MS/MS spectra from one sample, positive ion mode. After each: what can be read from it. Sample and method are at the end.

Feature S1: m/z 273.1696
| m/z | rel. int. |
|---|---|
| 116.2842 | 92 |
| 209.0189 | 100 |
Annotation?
Tentative composition C14H25O5+. Another ion of the same compound would help confirm this. Much of the strong signal is not assigned to this ion. The spectrum may be mixed. It comes off at 11.6 min. CE 30.

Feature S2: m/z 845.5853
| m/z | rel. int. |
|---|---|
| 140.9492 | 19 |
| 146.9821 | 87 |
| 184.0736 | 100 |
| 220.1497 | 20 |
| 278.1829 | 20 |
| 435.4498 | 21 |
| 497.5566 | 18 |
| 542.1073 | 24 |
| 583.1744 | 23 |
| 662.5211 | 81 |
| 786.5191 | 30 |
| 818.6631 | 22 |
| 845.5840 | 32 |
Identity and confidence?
The ion is C47H84NNaO8P+. Class: Glycerophospholipids. What was isolated is the M+1 isotope of that ion. Confidence 0.96. The spectrum may be mixed. It comes off at 11.6 min. CE 30.

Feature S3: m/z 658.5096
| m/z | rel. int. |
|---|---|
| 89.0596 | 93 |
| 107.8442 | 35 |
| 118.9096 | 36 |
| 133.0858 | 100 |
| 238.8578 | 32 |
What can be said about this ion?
Tentatively C13-Alcohol-10-ethoxylate, CCCCCCCCCCCCCOCCOCCOCCOCCOCCOCCOCCOCCOCCOCCO or a related isomer (C33H68O11, [M+NH4]+). Confidence 0.51. It comes off at 11.6 min. CE 30.
Ranked candidates for C33H68O11 [M+NH4]+: C13-Alcohol-10-ethoxylate, CCCCCCCCCCCCCOCCOCCOCCOCCOCCOCCOCCOCCOCCOCCO (37%) | something else (63%)
Peaks: 133.0858: C6H13O3+ | 89.0596: C4H9O2+

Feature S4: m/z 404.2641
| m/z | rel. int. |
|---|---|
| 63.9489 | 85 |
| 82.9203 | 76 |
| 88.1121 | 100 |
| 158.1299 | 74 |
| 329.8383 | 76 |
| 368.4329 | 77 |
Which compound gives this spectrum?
Tentative composition C20H38NO7+. Another ion of the same compound would help confirm this. Much of the strong signal is not assigned to this ion. It comes off at 11.6 min. CE 30.

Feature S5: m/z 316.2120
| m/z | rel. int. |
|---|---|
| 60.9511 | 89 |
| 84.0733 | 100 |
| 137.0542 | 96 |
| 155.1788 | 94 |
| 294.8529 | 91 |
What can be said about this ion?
Tentative composition C16H30NO5+. A better scan would help confirm this. Much of the strong signal is not assigned to this ion. The spectrum may be mixed. It comes off at 11.6 min. CE 30.

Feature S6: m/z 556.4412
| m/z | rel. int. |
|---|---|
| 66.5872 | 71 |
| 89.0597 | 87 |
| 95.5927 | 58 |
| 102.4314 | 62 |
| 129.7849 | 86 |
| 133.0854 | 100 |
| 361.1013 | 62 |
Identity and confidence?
Tentatively Octaethylene glycol monododecyl ether, CCCCCCCCCCCCOCCOCCOCCOCCOCCOCCOCCOCCO or a related isomer (C28H58O9, [M+NH4]+). Much of the strong signal is not assigned to this ion. It comes off at 11.6 min. CE 30.

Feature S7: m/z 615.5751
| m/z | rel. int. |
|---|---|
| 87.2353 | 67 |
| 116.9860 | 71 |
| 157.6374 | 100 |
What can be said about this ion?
Tentative composition C37H76NO5+. What was isolated is the M+1 isotope of that ion. It comes off at 11.6 min. CE 30.

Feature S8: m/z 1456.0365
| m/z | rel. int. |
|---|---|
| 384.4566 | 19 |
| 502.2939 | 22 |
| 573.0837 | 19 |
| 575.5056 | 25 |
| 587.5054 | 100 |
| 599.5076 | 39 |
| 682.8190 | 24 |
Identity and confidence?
Tentative composition C80H149N2O16P2+. Another ion of the same compound would help confirm this. Much of the strong signal is not assigned to this ion. It comes off at 11.6 min. CE 30.

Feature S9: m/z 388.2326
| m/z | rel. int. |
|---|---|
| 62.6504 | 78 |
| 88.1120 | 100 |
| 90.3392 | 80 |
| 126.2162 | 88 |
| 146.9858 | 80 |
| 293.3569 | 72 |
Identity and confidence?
Tentative composition C19H34NO7+. Another ion of the same compound would help confirm this. Much of the strong signal is not assigned to this ion. The spectrum may be mixed. It comes off at 11.6 min. CE 30.

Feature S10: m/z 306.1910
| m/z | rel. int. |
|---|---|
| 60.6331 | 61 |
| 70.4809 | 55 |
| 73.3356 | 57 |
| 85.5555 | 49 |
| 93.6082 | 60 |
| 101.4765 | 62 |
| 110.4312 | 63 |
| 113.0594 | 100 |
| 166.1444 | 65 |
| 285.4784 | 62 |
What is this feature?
Tentative composition C14H28NO6+. A better scan would help confirm this. Much of the strong signal is not assigned to this ion. It comes off at 11.6 min. CE 30.

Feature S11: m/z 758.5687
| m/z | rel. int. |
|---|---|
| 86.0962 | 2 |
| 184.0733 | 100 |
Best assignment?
Likely formula C42H80NO8P ([M+H]+, ion C42H81NO8P+). Class: Glycerophospholipids. Confidence 0.92. It comes off at 11.6 min. CE 30.
Peaks: 184.0733: C5H15NO4P+

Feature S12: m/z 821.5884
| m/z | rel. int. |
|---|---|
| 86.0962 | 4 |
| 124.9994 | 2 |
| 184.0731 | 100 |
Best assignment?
Tentative composition C47H83NO8P+. It comes off at 11.6 min. CE 30.

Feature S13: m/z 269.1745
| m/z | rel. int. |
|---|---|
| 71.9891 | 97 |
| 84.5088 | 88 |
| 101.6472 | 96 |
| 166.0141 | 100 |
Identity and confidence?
Tentative composition C15H25O4+. Another ion of the same compound would help confirm this. Much of the strong signal is not assigned to this ion. The spectrum may be mixed. It comes off at 11.6 min. CE 30.

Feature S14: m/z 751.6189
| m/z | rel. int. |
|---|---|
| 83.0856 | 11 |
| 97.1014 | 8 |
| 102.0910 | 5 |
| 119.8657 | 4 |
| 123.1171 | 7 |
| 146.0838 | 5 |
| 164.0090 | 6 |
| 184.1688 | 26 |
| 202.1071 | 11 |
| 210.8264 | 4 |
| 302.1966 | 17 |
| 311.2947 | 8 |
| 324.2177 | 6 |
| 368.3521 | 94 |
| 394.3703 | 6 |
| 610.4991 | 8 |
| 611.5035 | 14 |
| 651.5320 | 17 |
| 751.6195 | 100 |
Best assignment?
Low-mass fragments fit 102.0910 C5H12NO+, 97.1014 C7H13+, 83.0856 C6H11+. It comes off at 11.6 min. CE 30.

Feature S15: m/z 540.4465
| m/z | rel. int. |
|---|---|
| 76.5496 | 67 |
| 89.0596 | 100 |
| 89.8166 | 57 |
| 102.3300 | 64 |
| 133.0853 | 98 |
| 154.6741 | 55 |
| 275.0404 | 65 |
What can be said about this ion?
Tentatively CCCCCCCCCCCCCCOCCOCCOCCOCCOCCOCCOCCO or a related isomer (C28H58O8, [M+NH4]+). It comes off at 11.6 min. CE 30.

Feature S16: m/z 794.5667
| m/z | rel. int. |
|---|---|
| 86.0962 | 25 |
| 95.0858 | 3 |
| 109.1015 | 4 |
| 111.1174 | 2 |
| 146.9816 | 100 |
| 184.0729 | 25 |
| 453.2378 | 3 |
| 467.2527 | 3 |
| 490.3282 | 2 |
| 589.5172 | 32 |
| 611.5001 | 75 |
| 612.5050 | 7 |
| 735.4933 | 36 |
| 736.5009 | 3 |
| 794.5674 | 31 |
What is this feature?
Tentative composition C43H82NNaO8P+. Class: Glycerophospholipids. Confidence 0.67. It comes off at 11.7 min. CE 30.
Peaks: 794.5674: C43H82NNaO8P+ precursor | 735.4933: C40H73NaO8P+ loss of C3H9N | 589.5172: C38H69O4+ | 146.9816: C2H5NaO4P+ | 86.0962: C5H12N+

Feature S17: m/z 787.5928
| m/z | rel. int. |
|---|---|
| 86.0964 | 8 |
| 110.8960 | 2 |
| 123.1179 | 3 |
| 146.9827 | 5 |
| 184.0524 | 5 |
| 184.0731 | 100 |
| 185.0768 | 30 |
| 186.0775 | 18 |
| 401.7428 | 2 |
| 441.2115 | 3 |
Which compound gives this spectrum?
A weak lead: PC 33:1, C41H80NO8P, [M+CH3CN+H]+. Another ion of the same compound would help confirm this. Confidence 0.52. It comes off at 11.7 min. CE 30.
Peaks: 184.0731: C5H15NO4P+ | 86.0964: C5H12N+

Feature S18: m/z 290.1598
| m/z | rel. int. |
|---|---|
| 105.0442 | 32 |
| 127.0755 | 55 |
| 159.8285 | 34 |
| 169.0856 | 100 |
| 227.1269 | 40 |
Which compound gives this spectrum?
Tentative composition C13H24NO6+. Confidence 0.78. It comes off at 11.7 min. CE 30.
Ranked candidates for C13H23NO6 [M+H]+: diethyl 2-[(2S)-4-methyl-1-nitropentan-2-yl]propanedioate, CCOC(=O)C(C(=O)OCC)C(CC(C)C)C[N+](=O)[O-] (28%) | something else (72%)
Peaks: 227.1269: C12H19O4+ loss of CH5NO2 | 169.0856: C9H13O3+ | 127.0755: C7H11O2+

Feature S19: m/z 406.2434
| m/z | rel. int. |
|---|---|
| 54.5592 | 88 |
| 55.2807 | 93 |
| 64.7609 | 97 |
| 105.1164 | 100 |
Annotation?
Tentative composition C19H36NO8+. A better scan would help confirm this. Much of the strong signal is not assigned to this ion. It comes off at 11.7 min. CE 30.

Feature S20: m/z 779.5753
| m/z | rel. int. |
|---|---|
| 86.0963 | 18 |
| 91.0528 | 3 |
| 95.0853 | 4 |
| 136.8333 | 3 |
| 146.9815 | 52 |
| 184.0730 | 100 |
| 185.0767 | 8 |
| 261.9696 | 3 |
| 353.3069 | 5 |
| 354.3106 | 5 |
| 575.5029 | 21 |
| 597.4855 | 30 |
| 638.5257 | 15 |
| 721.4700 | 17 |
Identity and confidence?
Tentative composition C45H81NO7P+. It comes off at 11.7 min. CE 30.

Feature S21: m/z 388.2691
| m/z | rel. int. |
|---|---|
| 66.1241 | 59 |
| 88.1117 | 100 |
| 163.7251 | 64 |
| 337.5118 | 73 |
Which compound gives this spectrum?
The ion is C20H38NO6+. Another ion of the same compound would help confirm this. Much of the strong signal is not assigned to this ion. The spectrum may be mixed. It comes off at 11.7 min. CE 30.

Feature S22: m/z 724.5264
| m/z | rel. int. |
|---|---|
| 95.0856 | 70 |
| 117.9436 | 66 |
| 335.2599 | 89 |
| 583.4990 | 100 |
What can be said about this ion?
Tentative composition C41H75NO7P+. Class: Glycerophospholipids. Confidence 0.82. It comes off at 11.7 min. CE 30.
Peaks: 335.2599: C24H33N+• | 95.0856: C7H11+

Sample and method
Species: Caenorhabditis elegans
MS platform: Thermo Orbitrap ID-X Tribrid
Genotype: wild type
Medium: NGM plates with OP50, 51 mM NaCl
Time: day 1 adult
Material: whole worms (day 1 adults)
Method: positive mode lipidomics, C18
Sample: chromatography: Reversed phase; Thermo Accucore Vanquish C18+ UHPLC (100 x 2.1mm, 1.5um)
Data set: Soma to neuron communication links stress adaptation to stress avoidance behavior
